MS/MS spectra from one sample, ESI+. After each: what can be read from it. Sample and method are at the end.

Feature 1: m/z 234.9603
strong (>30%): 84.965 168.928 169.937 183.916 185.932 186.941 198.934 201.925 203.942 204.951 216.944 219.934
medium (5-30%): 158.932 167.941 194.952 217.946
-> Likely inorganic or metal-containing ion. (p = 0.80). Elutes at 4 s.

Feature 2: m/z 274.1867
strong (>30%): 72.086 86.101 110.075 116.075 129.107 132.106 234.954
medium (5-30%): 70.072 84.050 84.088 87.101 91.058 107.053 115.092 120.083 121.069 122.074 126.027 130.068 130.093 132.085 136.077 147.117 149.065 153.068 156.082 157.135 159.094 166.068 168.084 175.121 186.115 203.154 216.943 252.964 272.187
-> Unknown. Elutes at 152 s.

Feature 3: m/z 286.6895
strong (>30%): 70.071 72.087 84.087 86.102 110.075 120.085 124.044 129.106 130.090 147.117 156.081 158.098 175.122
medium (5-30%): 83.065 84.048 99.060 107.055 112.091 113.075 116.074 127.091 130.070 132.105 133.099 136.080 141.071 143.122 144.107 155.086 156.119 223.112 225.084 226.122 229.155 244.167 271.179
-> Unknown. Elutes at 162 s.

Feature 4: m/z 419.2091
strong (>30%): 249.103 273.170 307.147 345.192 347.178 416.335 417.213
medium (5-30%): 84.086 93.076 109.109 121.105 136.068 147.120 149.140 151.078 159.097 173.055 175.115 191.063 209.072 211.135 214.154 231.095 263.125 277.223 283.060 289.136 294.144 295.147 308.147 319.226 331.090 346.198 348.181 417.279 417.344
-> No confident match or formula. Elutes at 274 s.

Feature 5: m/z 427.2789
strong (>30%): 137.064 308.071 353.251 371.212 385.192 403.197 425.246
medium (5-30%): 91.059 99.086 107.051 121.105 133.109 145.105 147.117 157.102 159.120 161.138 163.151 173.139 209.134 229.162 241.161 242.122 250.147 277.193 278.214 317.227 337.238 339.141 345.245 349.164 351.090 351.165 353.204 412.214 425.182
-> No annotation. Elutes at 296 s.

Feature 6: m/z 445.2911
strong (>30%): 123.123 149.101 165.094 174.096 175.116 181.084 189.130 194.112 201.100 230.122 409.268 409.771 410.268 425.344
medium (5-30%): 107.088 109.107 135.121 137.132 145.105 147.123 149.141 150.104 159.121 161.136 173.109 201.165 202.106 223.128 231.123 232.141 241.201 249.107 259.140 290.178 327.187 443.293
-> Precursor loses 2 H2O to 409.268. Elutes at 416 s.

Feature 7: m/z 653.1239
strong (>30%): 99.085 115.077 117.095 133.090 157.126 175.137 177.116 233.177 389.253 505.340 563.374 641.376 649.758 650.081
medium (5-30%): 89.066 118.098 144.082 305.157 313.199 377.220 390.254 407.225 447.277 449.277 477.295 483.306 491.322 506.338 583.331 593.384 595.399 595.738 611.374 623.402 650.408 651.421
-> No confident match or formula. Elutes at 528 s.

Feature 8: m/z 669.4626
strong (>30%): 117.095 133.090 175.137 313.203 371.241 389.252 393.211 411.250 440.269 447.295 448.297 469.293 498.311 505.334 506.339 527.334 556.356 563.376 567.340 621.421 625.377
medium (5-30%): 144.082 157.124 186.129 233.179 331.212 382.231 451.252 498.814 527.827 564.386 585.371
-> Unassigned. Elutes at 567 s.

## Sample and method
Sample origin: Mus musculus
Instrument: impact
Latitude and longitude as deposited: 32.84 N, 117.26 W
Treatment: uninfected control
Material: feces
Method: LC-MS C18 positive ESI, maXis Impact
Health: healthy
Time: day 24 post-infection
Infection phase: post
Extract: 50% methanol
